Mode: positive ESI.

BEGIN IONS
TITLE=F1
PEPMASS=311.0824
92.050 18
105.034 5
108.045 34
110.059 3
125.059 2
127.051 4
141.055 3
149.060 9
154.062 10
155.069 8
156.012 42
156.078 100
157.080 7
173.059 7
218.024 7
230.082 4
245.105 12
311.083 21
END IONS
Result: Likely Sulfadimethoxine, COc1cc(NS(=O)(=O)c2ccc(N)cc2)nc(OC)n1 (C12H14N4O4S, [M+H]+). Class: Benzene and substituted derivatives. RT 231 s.
Candidates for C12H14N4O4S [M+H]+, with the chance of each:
0.79 Sulfadimethoxine, COc1cc(NS(=O)(=O)c2ccc(N)cc2)nc(OC)n1
0.09 sulphamoprine, COc1cc(OC)nc(NS(=O)(=O)c2ccc(N)cc2)n1
0.05 Sulfadoxine, COc1ncnc(NS(=O)(=O)c2ccc(N)cc2)c1OC
0.07 something else
Assigned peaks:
311.083 precursor
245.105 C12H13N4O2+
218.024 C6H8N3O4S+ from *S(=O)(=O)Nc1cc(OC)nc(OC)n1
156.078 C6H10N3O2+ from *Nc1cc(OC)nc(OC)n1
156.012 C6H6NO2S+ from *S(=O)(=O)c1ccc(N)cc1
154.062 C6H8N3O2+ from *Nc1cc(OC)nc(OC)n1
108.045 C6H6NO+
105.034 C7H5O+
92.050 C6H6N+ from *c1ccc(N)cc1

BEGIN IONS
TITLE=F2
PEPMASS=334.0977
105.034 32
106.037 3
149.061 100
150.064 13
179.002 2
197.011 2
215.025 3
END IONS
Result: No confident formula. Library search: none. RT 231 s.

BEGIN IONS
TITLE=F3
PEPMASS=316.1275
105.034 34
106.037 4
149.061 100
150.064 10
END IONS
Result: Likely Diethylene glycol dibenzoate, O=C(OCCOCCOC(=O)c1ccccc1)c1ccccc1 (C18H18O5, [M+H]+). What was isolated is the M+1 isotope of that ion. RT 231 s.

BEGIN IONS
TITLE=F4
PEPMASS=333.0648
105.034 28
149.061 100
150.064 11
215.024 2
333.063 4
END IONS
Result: Likely Sulfadimethoxine, COc1cc(NS(=O)(=O)c2ccc(N)cc2)nc(OC)n1 (C12H14N4O4S, [M+Na]+). Class: Benzene and substituted derivatives. Another ion of the same compound would help confirm this. RT 232 s.
Assigned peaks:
333.063 precursor
105.034 C7H5O+

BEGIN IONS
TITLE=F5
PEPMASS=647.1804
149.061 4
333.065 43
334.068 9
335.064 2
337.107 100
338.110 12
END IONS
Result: Candidate ion formulas, none certain: C27H35O18+ (score 0.43, explains 96%). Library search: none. RT 233 s.

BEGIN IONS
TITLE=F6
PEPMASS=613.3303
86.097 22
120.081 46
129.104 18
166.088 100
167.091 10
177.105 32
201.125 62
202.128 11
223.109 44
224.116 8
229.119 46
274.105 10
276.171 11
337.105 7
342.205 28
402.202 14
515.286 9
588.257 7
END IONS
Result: By mass alone: 86.097 C5H12N+. Often a marker: 86.097 (leucine or isoleucine immonium); isomers are possible. No confident formula. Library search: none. RT 245 s.

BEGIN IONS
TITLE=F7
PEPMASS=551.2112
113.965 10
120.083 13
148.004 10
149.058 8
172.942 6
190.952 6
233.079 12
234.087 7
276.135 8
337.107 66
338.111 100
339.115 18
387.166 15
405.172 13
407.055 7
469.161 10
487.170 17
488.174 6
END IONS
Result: Candidate ion formulas, none certain: C27H36KN4O4S+ (score 0.46, explains 100%). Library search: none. RT 246 s.

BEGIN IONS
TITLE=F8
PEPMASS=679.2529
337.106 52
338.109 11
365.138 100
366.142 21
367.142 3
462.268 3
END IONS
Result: Candidate ion formulas, none certain: C33H43O15+ (score 0.10, explains 100%). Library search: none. RT 260 s.

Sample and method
Organism: Homo sapiens
Instrument: maXis
Preparation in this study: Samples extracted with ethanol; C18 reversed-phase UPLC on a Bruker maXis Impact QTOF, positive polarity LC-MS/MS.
Method: C18 RP-UPLC maXis Impact positive mode
Material: feces
Clinical group: healthy late preterm infant
